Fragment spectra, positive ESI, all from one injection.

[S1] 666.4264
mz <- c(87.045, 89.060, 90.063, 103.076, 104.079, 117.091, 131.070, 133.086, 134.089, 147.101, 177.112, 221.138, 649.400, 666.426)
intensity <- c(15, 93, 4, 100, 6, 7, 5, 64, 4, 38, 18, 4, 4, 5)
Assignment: [M+NH4]+ of C29H60O15, probably COCCOCCOCCOCCOCCOCCOCCOCCOCCOCCOCCOCCOCCOCCO. (p = 0.72). Retention 180 s.
Peak formulas, by exact mass: 666.426: precursor | 649.400: C29H61O15+ (loss of NH3) | 177.112: C8H17O4+ | 147.101: C7H15O3+ from *CCOCCOCCOC | 131.070: C6H11O3+ | 117.091: C6H13O2+ | 103.076: C5H11O2+ from *CCOCCOC | 89.060: C4H9O2+ | 87.045: C4H7O2+
Chance of each structure for C29H60O15 [M+NH4]+: COCCOCCOCCOCCOCCOCCOCCOCCOCCOCCOCCOCCOCCOCCO (72%) | other (28%)

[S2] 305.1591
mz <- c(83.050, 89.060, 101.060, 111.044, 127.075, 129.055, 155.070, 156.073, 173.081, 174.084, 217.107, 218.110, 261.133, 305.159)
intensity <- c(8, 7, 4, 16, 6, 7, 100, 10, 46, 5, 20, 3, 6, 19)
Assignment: Likely formula C14H24O7 ([M+H]+, ion C14H25O7+). (p = 0.87). Retention 179 s.
Peak formulas, by exact mass: 305.159: precursor | 261.133: C12H21O6+ (loss of C2H4O) | 217.107: C10H17O5+ (loss of C4H8O2) | 173.081: C8H13O4+ (loss of C6H12O3) | 129.055: C6H9O3+ (loss of C8H16O4) | 127.075: C7H11O2+ (loss of C7H14O5) | 111.044: C6H7O2+ (loss of C8H18O5) | 89.060: C4H9O2+ | 83.050: C5H7O+
Chance of each structure: 1,4,7,10,13-pentaoxacyclononadecane-14,19-dione, O=C1CCCCC(=O)OCCOCCOCCOCCO1 as [M+H]+ (37%) | bis[2-(2-hydroxyethoxy)ethyl] hexanedioate, O=C(CCCCC(=O)OCCOCCO)OCCOCCO as [M+H-H2O]+ (8%) | other (55%)

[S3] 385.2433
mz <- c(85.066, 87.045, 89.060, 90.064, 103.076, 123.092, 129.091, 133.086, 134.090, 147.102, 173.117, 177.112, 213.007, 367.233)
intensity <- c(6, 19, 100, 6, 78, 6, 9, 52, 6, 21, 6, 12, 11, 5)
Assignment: [M+H]+ of C17H36O9; best candidate, uncertain: COCCOCCOCCOCCOCCOCCOCCOCCO. Class: Organooxygen compounds. (p = 0.51). Retention 169 s.
Peak formulas, by exact mass: 367.233: C17H35O8+ (loss of H2O) | 177.112: C8H17O4+ | 173.117: C9H17O3+ | 147.102: C7H15O3+ | 129.091: C7H13O2+ | 103.076: C5H11O2+ | 89.060: C4H9O2+ | 87.045: C4H7O2+ | 85.066: C5H9O+
Chance of each structure for C17H36O9 [M+H]+: COCCOCCOCCOCCOCCOCCOCCOCCO (51%) | other (49%)

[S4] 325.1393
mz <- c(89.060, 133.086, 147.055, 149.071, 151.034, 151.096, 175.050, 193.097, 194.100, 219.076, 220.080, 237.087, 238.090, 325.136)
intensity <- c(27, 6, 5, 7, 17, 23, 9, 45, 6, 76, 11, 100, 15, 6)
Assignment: Formula candidates: C15H21N2O6+, score 0.30. Losses from the precursor: C5H8O4 to 193.097. Low-mass fragments fit 89.060 C4H9O2+. Often a marker: 89.060 (polyethylene glycol unit); isomers are possible. Retention 171 s.

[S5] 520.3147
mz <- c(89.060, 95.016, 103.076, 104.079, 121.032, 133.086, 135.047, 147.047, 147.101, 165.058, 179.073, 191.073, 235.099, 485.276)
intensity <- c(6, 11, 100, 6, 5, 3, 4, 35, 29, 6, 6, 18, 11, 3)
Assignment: Ion formula probably C22H50NO10S+. (p = 0.85). Retention 174 s.
Peak formulas, by exact mass: 191.073: C8H15O3S+ | 179.073: C7H15O3S+ | 165.058: C6H13O3S+ | 147.101: C7H15O3+ | 147.047: C6H11O2S+ | 121.032: C4H9O2S+ | 103.076: C5H11O2+ | 95.016: C2H7O2S+ | 89.060: C4H9O2+

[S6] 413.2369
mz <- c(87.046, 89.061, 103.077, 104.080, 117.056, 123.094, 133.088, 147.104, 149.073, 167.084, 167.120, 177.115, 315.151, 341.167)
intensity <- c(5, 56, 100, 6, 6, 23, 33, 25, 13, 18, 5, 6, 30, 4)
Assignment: Ion formula probably C18H37O10+. (p = 0.65). Retention 169 s.
Peak formulas, by exact mass: 117.056: C5H9O3+ | 103.077: C5H11O2+ | 89.061: C4H9O2+ | 87.046: C4H7O2+

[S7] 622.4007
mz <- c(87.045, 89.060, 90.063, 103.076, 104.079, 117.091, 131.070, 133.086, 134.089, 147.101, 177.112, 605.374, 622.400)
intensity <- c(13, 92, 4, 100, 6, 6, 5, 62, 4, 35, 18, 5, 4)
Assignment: [M+NH4]+ of C27H56O14; best candidate, uncertain: COCCOCCOCCOCCOCCOCCOCCOCCOCCOCCOCCOCCOCCO. Class: Organooxygen compounds. (p = 0.65). Retention 176 s.
Peak formulas, by exact mass: 622.400: precursor | 605.374: C27H57O14+ (loss of NH3) | 177.112: C8H17O4+ | 147.101: C7H15O3+ | 131.070: C6H11O3+ | 117.091: C6H13O2+ | 103.076: C5H11O2+ | 89.060: C4H9O2+ | 87.045: C4H7O2+
Chance of each structure for C27H56O14 [M+NH4]+: COCCOCCOCCOCCOCCOCCOCCOCCOCCOCCOCCOCCOCCO (65%) | other (35%)

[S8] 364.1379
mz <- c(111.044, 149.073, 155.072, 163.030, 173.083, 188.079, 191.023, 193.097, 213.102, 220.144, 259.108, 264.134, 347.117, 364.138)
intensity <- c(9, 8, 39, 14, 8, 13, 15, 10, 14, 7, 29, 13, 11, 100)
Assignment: Unassigned. Retention 175 s.

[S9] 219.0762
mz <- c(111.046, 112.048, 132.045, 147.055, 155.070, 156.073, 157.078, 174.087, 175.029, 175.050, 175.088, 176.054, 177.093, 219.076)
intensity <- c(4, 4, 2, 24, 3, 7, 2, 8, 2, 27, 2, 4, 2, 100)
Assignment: Ion formula probably C11H11N2O3+. (p = 0.81). Retention 173 s.
Peak formulas, by exact mass: 219.076: precursor | 175.050: C9H7N2O2+ (loss of C2H4O) | 147.055: C8H7N2O+ (loss of C3H4O2) | 132.045: C8H6NO+ (loss of C3H5NO2) | 111.046: C6H7O2+ (loss of C5H4N2O)

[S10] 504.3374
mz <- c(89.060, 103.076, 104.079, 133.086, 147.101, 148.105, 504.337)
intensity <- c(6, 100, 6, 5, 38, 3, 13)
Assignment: [M+NH4]+ of C22H46O11; best candidate, uncertain: COCCOCCOCCOCCOCCOCCOCCOCCOCCOCCOC. Class: Organooxygen compounds. (p = 0.61). Retention 179 s.
Peak formulas, by exact mass: 504.337: precursor | 147.101: C7H15O3+ | 103.076: C5H11O2+ | 89.060: C4H9O2+
Chance of each structure for C22H46O11 [M+NH4]+: COCCOCCOCCOCCOCCOCCOCCOCCOCCOCCOC (61%) | other (39%)

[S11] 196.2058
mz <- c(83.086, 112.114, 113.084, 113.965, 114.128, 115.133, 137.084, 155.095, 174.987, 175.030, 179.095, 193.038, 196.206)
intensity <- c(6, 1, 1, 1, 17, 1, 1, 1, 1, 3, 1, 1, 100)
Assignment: [M+H]+ of C13H25N; best candidate, uncertain: N,N-Dicyclohexylmethylamine, CN(C1CCCCC1)C1CCCCC1. (p = 0.70). Retention 175 s.
Peak formulas, by exact mass: 196.206: precursor | 114.128: C7H16N+ (loss of C6H10) | 83.086: C6H11+ (loss of C7H15N)
Chance of each structure for C13H25N [M+H]+: N,N-Dicyclohexylmethylamine, CN(C1CCCCC1)C1CCCCC1 (70%) | N-hept-6-enylcyclohexanamine, C=CCCCCCNC1CCCCC1 (8%) | other (22%)

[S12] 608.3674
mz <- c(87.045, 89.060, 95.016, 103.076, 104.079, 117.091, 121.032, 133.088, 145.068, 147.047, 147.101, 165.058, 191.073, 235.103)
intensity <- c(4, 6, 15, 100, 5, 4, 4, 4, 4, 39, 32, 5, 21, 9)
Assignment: Ion formula probably C26H58NO12S+. (p = 0.85). Retention 184 s.
Peak formulas, by exact mass: 191.073: C8H15O3S+ | 165.058: C6H13O3S+ | 147.101: C7H15O3+ | 147.047: C6H11O2S+ | 121.032: C4H9O2S+ | 117.091: C6H13O2+ | 103.076: C5H11O2+ | 95.016: C2H7O2S+ | 89.060: C4H9O2+ | 87.045: C4H7O2+

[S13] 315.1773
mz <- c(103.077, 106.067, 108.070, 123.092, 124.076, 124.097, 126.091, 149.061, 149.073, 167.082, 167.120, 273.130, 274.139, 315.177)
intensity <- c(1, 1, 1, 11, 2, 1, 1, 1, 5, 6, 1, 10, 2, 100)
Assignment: Ion formula C14H28NaO6+; adduct and structure open. Another ion of the same compound would help confirm this. Retention 181 s.

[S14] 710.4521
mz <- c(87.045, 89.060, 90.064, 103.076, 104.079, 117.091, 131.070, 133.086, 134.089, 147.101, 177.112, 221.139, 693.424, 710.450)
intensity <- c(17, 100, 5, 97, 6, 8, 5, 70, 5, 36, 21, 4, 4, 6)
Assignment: [M+NH4]+ of C31H64O16; best candidate, uncertain: COCCOCCOCCOCCOCCOCCOCCOCCOCCOCCOCCOCCOCCOCCOCCO. Class: Organooxygen compounds. (p = 0.62). Retention 185 s.
Peak formulas, by exact mass: 710.450: precursor | 221.139: C10H21O5+ | 177.112: C8H17O4+ | 147.101: C7H15O3+ | 131.070: C6H11O3+ | 117.091: C6H13O2+ | 103.076: C5H11O2+ | 89.060: C4H9O2+ | 87.045: C4H7O2+
Chance of each structure for C31H64O16 [M+NH4]+: COCCOCCOCCOCCOCCOCCOCCOCCOCCOCCOCCOCCOCCOCCOCCO (62%) | other (38%)

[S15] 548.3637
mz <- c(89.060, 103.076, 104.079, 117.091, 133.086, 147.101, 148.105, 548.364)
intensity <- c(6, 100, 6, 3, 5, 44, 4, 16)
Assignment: [M+NH4]+ of C24H50O12; best candidate, uncertain: COCCOCCOCCOCCOCCOCCOCCOCCOCCOCCOCCOC. Class: Organooxygen compounds. (p = 0.56). Retention 184 s.
Peak formulas, by exact mass: 548.364: precursor | 147.101: C7H15O3+ | 103.076: C5H11O2+ | 89.060: C4H9O2+
Chance of each structure for C24H50O12 [M+NH4]+: COCCOCCOCCOCCOCCOCCOCCOCCOCCOCCOCCOC (56%) | other (44%)

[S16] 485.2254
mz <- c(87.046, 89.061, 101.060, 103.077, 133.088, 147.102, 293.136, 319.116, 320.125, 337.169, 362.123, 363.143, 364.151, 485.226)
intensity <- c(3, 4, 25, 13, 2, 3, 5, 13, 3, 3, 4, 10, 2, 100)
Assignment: Likely formula C25H30N6O3 ([M+Na]+, ion C25H30N6NaO3+). Another ion of the same compound would help confirm this. (p = 0.81). Retention 171 s.
Peak formulas, by exact mass: 485.226: precursor | 320.125: C18H19NNaO3+ (loss of C7H11N5) | 319.116: C16H16N4NaO2+ (loss of C9H14N2O) | 147.102: C7H15O3+ | 103.077: C5H11O2+ | 101.060: C5H9O2+ | 87.046: C4H7O2+

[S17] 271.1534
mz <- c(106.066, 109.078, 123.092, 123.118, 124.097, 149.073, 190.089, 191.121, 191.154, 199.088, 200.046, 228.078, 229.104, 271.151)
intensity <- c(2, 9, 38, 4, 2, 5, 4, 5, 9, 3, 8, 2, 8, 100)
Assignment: Low-mass fragments fit 123.118 C9H15+, 109.078 C6H9N2+. Retention 169 s.

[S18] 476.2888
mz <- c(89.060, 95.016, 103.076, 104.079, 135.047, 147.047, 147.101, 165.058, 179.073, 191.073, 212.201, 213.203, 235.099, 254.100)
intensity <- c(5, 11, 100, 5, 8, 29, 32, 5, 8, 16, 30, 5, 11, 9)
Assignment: Ion formula probably C20H46NO9S+. (p = 0.69). Retention 170 s.
Peak formulas, by exact mass: 212.201: C13H26NO+ | 191.073: C8H15O3S+ | 179.073: C7H15O3S+ | 165.058: C6H13O3S+ | 147.101: C7H15O3+ | 147.047: C6H11O2S+ | 135.047: C5H11O2S+ | 103.076: C5H11O2+ | 95.016: C2H7O2S+ | 89.060: C4H9O2+

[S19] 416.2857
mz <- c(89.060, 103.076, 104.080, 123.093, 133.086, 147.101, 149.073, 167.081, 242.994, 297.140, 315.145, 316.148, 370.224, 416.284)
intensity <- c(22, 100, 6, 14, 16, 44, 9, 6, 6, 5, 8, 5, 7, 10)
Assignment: [M+NH4]+ of C18H38O9; a weak lead is COCCOCCOCCOCCOCCOCCOCCOCCOC or something close to it. (p = 0.51). Retention 171 s.
Peak formulas, by exact mass: 416.284: precursor | 147.101: C7H15O3+ | 103.076: C5H11O2+ | 89.060: C4H9O2+
Chance of each structure for C18H38O9 [M+NH4]+: COCCOCCOCCOCCOCCOCCOCCOCCOC (36%) | other (64%)

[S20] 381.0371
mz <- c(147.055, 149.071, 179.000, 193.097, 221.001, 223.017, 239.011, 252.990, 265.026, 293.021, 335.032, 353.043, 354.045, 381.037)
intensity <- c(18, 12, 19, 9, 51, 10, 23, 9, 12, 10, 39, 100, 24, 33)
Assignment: Likely metal adduct ion. (p = 0.66). Retention 169 s.

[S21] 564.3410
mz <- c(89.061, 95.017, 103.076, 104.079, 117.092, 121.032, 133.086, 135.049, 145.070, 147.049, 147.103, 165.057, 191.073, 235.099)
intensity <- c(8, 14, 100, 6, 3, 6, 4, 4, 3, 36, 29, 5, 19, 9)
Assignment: Ion formula probably C24H54NO11S+. (p = 0.86). Retention 180 s.
Peak formulas, by exact mass: 191.073: C8H15O3S+ | 165.057: C6H13O3S+ | 147.103: C7H15O3+ | 147.049: C6H11O2S+ | 135.049: C5H11O2S+ | 121.032: C4H9O2S+ | 103.076: C5H11O2+ | 95.017: C2H7O2S+ | 89.061: C4H9O2+

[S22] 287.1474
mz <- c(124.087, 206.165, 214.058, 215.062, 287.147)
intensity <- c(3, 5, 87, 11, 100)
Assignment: Ion formula probably C13H20N4NaO2+. Another ion of the same compound would help confirm this. (p = 0.71). Retention 171 s.
Peak formulas, by exact mass: 287.147: precursor | 214.058: C9H9N3NaO2+ (loss of C4H11N) | 206.165: C12H20N3+ (loss of CNNaO2)

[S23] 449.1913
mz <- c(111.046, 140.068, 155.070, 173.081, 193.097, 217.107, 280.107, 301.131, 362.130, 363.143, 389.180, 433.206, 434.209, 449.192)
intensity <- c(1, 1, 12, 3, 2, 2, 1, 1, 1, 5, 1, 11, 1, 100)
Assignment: Likely formula C20H30N2O8 ([M+Na]+, ion C20H30N2NaO8+). Another ion of the same compound would help confirm this. (p = 0.81). Retention 171 s.
Peak formulas, by exact mass: 449.192: precursor | 193.097: C10H13N2O2+ | 173.081: C8H13O4+ | 140.068: C5H11NNaO2+ | 111.046: C6H7O2+

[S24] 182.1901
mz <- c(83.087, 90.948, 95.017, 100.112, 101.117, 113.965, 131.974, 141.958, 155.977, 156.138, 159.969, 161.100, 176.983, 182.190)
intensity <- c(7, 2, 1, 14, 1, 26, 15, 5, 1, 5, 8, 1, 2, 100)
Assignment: Ion formula C12H24N+; adduct and structure open. Retention 185 s.

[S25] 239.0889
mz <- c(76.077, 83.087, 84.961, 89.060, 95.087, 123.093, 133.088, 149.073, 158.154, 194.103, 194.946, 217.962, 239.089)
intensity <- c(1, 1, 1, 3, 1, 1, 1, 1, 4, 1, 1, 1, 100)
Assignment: Ion formula C10H16NaO5+; adduct and structure open. Another ion of the same compound would help confirm this. Retention 184 s.

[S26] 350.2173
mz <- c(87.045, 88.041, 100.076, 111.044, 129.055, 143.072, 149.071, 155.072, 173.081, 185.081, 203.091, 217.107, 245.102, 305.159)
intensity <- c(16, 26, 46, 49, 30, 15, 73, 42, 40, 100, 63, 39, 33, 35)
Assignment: Losses from the precursor: C2H7N to 305.159. Low-mass fragments fit 88.041 C3H6NO2+, 87.045 C4H7O2+. Retention 181 s.

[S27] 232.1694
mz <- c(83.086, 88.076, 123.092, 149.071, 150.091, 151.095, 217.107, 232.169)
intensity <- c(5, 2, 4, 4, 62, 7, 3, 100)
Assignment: Likely formula C15H21NO ([M+H]+, ion C15H22NO+). (p = 0.81). Retention 172 s.
Peak formulas, by exact mass: 232.169: precursor | 150.091: C9H12NO+ (loss of C6H10) | 83.086: C6H11+ (loss of C9H11NO)

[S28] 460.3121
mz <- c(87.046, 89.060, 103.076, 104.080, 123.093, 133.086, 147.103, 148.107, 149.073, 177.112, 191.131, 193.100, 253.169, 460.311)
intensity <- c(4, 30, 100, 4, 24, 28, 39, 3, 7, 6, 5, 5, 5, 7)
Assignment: [M+NH4]+ of C20H42O10; best candidate, uncertain: COCCOCCOCCOCCOCCOCCOCCOCCOCCOC. Class: Organooxygen compounds. (p = 0.66). Retention 179 s.
Peak formulas, by exact mass: 460.311: precursor | 193.100: C15H13+ | 177.112: C8H17O4+ | 147.103: C7H15O3+ | 103.076: C5H11O2+ | 89.060: C4H9O2+
Chance of each structure for C20H42O10 [M+NH4]+: COCCOCCOCCOCCOCCOCCOCCOCCOCCOC (66%) | other (34%)

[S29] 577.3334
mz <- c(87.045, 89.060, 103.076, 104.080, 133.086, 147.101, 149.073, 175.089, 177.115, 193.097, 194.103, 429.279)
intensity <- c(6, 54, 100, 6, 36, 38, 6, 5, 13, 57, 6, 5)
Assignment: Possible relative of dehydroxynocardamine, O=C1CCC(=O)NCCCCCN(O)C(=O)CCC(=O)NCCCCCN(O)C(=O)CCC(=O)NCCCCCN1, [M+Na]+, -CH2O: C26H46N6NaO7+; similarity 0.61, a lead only. Low-mass fragments fit 89.060 C4H9O2+, 87.045 C4H7O2+. Often a marker: 89.060 (polyethylene glycol unit); isomers are possible. Retention 184 s.

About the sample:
Species: Homo sapiens
Acquired on: Q Exactive
Preparation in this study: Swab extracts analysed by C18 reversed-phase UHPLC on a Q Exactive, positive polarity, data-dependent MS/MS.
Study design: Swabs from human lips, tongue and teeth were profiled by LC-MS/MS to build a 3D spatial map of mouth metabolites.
Material: mouth swab
Method: C18 RP-UHPLC, Q Exactive, positive mode
Title: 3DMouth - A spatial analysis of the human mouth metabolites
Tags: Human, Swab, Mouth, Teeth
